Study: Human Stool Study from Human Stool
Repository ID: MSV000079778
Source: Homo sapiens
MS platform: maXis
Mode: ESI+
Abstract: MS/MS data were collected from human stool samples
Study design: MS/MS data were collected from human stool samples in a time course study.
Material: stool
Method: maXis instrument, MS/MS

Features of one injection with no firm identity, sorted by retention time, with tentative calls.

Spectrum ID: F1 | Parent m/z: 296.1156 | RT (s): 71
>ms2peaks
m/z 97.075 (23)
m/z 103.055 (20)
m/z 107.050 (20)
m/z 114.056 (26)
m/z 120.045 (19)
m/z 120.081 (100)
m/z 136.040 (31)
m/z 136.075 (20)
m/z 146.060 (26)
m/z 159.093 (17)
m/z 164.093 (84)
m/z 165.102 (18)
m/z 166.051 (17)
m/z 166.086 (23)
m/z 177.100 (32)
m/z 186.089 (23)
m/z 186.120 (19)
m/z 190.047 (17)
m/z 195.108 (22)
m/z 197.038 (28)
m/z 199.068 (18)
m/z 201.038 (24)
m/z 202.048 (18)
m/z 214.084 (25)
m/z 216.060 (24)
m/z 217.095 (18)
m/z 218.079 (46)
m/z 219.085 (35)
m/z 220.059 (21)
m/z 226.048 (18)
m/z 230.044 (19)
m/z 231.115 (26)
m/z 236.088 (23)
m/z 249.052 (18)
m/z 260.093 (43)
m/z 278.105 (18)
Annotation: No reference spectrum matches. Ranked ion formulas (unconfirmed): C12H18N5O2S+, score 0.17. Precursor loses H2O to 278.105, 2 H2O to 260.093. Small ions: 120.081 C8H10N+, 103.055 C8H7+, 97.075 C5H9N2+.

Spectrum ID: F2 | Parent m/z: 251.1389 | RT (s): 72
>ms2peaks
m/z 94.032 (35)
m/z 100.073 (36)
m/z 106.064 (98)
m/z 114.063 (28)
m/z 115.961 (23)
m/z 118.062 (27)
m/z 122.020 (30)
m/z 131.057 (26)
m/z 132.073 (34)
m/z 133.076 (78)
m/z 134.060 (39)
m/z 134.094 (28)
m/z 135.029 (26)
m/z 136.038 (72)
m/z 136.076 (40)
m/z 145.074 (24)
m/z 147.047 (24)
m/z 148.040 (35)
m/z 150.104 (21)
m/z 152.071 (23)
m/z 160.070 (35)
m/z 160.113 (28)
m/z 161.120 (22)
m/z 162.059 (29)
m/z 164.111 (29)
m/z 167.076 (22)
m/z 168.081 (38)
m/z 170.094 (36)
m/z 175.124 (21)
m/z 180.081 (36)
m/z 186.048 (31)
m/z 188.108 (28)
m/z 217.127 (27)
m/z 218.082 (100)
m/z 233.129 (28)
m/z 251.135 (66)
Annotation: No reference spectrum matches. Ranked ion formulas (unconfirmed): C13H19N2O3+, score 0.27. Precursor loses H2O to 233.129.

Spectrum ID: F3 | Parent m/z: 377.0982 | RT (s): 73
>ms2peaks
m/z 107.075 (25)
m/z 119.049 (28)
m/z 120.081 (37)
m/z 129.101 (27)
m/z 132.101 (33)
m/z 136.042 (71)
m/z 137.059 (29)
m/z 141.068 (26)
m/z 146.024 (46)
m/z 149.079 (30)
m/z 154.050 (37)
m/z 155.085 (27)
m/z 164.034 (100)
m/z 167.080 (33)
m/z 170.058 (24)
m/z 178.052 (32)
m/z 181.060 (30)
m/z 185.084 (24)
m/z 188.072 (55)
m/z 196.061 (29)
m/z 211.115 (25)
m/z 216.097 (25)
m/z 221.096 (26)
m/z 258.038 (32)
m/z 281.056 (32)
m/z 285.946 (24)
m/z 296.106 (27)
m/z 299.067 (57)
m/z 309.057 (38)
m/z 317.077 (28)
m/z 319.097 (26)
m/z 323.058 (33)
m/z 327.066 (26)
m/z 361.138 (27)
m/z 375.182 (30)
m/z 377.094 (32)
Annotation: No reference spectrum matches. No formula scored well. Precursor loses C2H4O2 to 317.077. Small ions: 155.085 C12H11+, 120.081 C8H10N+.

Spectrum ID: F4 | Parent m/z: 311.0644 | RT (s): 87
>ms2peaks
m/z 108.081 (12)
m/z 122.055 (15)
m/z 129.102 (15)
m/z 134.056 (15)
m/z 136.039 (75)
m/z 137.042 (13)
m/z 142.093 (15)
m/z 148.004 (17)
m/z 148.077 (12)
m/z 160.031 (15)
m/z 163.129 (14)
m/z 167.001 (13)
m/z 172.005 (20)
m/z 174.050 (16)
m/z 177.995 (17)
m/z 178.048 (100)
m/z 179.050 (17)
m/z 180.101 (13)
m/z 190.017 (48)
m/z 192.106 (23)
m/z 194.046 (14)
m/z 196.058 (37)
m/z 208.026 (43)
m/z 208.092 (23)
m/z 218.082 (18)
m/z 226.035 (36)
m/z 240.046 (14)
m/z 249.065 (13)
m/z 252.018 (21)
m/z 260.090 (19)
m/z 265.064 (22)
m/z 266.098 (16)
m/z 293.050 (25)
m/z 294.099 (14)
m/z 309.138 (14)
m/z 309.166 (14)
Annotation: The ion is C16H11N2O5+. This ion alone may not settle the call. Some main peaks are unassigned, so the spectrum may be mixed.

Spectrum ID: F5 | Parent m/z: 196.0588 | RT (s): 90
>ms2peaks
m/z 108.044 (100) (C6H6NO+)
m/z 109.029 (2)
m/z 109.047 (8)
m/z 110.058 (6) (C6H8NO+)
m/z 136.038 (96) (C7H6NO2+)
m/z 137.040 (8)
m/z 150.052 (4)
m/z 178.047 (34)
m/z 179.049 (5)
Annotation: [M+H]+ of C9H9NO4, probably N-Acetyl Mesalazine, CC(=O)Nc1ccc(O)c(C(=O)O)c1. Confidence 0.86.
Chance of each structure for C9H9NO4 [M+H]+: N-Acetyl Mesalazine, CC(=O)Nc1ccc(O)c(C(=O)O)c1 (0.86); none of these (0.14)

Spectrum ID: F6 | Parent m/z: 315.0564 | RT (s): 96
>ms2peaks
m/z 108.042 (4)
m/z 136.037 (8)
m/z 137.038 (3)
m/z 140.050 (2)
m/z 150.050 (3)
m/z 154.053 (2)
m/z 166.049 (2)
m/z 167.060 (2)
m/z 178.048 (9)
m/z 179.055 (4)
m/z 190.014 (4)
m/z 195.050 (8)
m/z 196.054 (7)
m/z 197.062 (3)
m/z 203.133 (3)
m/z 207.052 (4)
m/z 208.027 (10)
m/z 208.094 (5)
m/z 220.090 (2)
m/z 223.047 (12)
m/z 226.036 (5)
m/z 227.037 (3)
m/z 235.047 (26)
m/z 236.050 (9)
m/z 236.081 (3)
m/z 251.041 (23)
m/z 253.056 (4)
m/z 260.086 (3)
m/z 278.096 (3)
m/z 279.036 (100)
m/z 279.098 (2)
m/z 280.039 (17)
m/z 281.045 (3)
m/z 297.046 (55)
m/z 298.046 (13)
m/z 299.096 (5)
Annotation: Ion C15H11N2O6+, likely [M+H]+ of C15H10N2O6; structure open.

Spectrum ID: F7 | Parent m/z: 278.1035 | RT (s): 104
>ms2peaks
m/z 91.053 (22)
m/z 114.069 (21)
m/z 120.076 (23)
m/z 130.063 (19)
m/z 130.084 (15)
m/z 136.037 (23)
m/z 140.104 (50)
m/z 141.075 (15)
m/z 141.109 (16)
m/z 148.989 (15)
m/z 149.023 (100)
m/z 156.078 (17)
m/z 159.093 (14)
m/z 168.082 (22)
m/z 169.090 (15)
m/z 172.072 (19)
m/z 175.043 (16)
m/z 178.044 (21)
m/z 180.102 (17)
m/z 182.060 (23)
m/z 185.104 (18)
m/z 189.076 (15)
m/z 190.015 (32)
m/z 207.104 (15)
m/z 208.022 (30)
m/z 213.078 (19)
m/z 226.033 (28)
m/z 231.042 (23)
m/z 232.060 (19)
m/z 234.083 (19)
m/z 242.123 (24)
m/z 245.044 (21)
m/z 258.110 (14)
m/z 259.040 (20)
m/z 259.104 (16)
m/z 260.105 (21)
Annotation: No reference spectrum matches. No formula scored well. Precursor loses C2H6O to 232.060. Small ions: 141.075 C5H9N4O+.

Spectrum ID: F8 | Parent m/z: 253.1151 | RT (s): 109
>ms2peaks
m/z 92.050 (11) (C6H6N+)
m/z 106.065 (14) (C7H8N+)
m/z 107.038 (10)
m/z 108.044 (26) (C6H6NO+)
m/z 116.042 (11)
m/z 120.050 (10)
m/z 121.012 (11)
m/z 122.089 (10)
m/z 131.067 (14)
m/z 135.088 (12)
m/z 136.038 (48) (C7H6NO2+)
m/z 147.068 (11)
m/z 148.038 (81) (C8H6NO2+)
m/z 149.038 (14)
m/z 154.047 (15)
m/z 161.108 (12)
m/z 162.047 (18)
m/z 163.029 (11)
m/z 165.114 (10)
m/z 166.049 (15) (C8H8NO3+)
m/z 170.098 (11)
m/z 176.956 (10)
m/z 178.048 (100) (C9H8NO3+)
m/z 178.085 (15) (C10H12NO2+)
m/z 180.990 (10)
m/z 184.019 (11)
m/z 184.076 (12)
m/z 191.003 (10)
m/z 196.058 (42) (C9H10NO4+)
m/z 196.103 (15)
m/z 218.018 (11)
m/z 218.042 (23)
m/z 218.083 (10)
m/z 219.127 (11)
m/z 235.142 (14)
m/z 250.067 (13)
Annotation: Ion formula probably C12H17N2O4+. This scan alone may not settle the call. Confidence 0.65.

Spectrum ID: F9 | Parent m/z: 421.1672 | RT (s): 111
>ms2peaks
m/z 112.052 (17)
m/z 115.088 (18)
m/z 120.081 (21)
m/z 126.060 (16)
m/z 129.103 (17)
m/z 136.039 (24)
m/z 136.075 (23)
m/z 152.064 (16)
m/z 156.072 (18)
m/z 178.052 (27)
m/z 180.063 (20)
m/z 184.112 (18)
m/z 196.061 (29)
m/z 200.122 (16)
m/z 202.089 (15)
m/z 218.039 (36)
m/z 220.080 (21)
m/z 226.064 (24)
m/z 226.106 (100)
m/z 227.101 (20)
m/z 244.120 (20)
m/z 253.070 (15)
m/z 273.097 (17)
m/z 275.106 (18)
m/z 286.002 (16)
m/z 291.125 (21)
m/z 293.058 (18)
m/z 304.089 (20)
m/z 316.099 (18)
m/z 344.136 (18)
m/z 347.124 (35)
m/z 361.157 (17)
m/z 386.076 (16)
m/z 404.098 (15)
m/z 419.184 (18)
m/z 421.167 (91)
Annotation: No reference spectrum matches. No formula scored well. Small ions: 129.103 C6H13N2O+, 120.081 C8H10N+.

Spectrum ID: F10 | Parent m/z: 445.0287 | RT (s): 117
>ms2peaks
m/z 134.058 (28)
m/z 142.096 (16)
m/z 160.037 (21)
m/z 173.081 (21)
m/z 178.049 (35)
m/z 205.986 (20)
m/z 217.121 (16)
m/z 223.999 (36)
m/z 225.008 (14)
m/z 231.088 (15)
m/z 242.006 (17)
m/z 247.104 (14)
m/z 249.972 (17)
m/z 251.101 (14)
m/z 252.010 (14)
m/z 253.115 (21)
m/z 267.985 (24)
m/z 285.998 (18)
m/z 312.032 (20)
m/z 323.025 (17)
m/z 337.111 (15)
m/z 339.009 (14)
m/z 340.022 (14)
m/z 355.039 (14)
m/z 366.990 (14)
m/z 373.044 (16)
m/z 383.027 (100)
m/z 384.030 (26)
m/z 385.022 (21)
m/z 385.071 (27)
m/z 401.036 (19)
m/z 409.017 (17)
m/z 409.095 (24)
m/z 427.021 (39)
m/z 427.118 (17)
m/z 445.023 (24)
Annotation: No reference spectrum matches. Ranked ion formulas (unconfirmed): C14H15N4O9P2+, score 0.10. Precursor loses CO2 to 401.036.

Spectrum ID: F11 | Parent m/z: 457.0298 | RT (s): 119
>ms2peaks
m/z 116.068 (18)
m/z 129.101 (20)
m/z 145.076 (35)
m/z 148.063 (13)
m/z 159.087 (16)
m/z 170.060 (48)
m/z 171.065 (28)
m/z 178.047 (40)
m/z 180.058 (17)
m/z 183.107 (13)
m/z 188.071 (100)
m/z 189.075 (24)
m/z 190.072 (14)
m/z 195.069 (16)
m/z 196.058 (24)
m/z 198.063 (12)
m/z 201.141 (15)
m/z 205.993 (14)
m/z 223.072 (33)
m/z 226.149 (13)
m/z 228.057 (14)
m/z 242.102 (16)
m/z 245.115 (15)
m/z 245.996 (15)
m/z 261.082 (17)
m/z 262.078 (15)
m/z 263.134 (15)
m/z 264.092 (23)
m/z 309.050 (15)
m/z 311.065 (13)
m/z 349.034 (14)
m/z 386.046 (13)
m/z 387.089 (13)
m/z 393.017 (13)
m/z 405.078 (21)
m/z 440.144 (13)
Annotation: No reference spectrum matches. No formula scored well.

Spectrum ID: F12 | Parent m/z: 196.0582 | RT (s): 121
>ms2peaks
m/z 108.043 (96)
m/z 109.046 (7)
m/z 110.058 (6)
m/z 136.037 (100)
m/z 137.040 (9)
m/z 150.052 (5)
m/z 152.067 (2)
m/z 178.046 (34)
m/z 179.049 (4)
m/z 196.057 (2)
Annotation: The ion is C9H10NO4+. This scan alone may not settle the call.

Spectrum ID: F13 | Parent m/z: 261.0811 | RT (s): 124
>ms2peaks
m/z 91.055 (7) (C7H7+)
m/z 110.059 (9) (C6H8NO+)
m/z 115.054 (10) (C9H7+)
m/z 118.065 (10) (C8H8N+)
m/z 120.077 (12) (C6H11NNa+)
m/z 130.062 (14) (C7H9NNa+)
m/z 140.044 (12)
m/z 141.071 (7)
m/z 141.102 (8) (C7H13N2O+)
m/z 142.061 (36) (C8H9NNa+)
m/z 142.085 (10) (C7H12NO2+)
m/z 145.073 (13) (C7H10N2Na+)
m/z 146.054 (13)
m/z 150.046 (8)
m/z 159.084 (12)
m/z 160.984 (8)
m/z 163.061 (9)
m/z 170.055 (100) (C9H9NNaO+)
m/z 171.059 (9)
m/z 172.080 (10)
m/z 178.001 (8)
m/z 178.043 (12)
m/z 182.095 (7)
m/z 185.074 (10)
m/z 187.083 (9) (C9H12N2NaO+)
m/z 188.066 (38) (C9H11NNaO2+)
m/z 189.070 (11)
m/z 201.914 (8)
m/z 203.077 (9) (C9H12N2NaO2+)
m/z 204.096 (7)
m/z 208.018 (13)
m/z 216.108 (7)
m/z 220.109 (7)
m/z 224.070 (10)
m/z 226.042 (12)
m/z 244.054 (16) (C11H11NNaO4+)
Annotation: Ion formula probably C11H14N2NaO4+. This scan alone may not settle the call. Confidence 0.59.

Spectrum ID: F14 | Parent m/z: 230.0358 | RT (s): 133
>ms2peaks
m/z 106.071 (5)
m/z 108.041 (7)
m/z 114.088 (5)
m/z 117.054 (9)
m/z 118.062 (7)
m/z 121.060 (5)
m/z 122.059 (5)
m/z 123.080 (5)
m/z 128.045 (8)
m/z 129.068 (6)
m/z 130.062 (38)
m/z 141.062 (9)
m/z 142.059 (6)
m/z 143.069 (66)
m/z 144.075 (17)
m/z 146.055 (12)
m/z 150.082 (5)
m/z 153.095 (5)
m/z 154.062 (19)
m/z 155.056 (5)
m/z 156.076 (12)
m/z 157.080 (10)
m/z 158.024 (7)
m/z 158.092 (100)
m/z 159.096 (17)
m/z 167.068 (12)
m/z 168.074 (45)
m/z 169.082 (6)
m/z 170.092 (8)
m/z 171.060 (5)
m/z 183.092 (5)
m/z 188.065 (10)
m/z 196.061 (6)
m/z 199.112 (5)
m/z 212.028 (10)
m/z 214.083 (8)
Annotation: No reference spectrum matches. No formula scored well.

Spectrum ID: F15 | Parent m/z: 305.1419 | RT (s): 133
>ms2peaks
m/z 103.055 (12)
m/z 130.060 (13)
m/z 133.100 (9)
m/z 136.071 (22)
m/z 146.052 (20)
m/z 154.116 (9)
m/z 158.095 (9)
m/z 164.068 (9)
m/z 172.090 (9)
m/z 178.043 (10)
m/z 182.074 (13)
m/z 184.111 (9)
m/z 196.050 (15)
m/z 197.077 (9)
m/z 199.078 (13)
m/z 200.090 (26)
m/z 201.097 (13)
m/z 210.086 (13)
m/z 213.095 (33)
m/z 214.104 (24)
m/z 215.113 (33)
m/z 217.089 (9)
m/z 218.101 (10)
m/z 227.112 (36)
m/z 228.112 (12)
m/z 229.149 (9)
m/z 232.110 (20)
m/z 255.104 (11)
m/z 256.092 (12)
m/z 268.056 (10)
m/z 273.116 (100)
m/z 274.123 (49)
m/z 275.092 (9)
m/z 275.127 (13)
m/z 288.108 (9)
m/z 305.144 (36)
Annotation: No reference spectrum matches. No formula scored well. Precursor loses CH4O to 273.116. Small ions: 158.095 C11H12N+.

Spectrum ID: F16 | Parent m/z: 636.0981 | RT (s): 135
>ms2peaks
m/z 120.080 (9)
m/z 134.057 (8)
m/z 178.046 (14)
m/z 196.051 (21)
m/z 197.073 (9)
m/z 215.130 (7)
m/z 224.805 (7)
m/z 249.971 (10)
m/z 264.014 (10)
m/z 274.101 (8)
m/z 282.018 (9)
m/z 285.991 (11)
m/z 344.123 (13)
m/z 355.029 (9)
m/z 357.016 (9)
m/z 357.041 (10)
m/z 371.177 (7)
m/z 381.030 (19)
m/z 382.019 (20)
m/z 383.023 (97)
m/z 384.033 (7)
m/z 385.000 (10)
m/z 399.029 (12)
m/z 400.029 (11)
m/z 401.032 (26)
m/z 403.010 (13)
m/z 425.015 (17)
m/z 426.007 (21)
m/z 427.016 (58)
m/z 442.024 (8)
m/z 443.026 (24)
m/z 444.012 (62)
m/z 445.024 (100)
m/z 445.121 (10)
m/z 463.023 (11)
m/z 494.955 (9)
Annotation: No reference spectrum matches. Ranked ion formulas (unconfirmed): C30H22NO15+, score 0.17. Small ions: 120.080 C8H10N+.
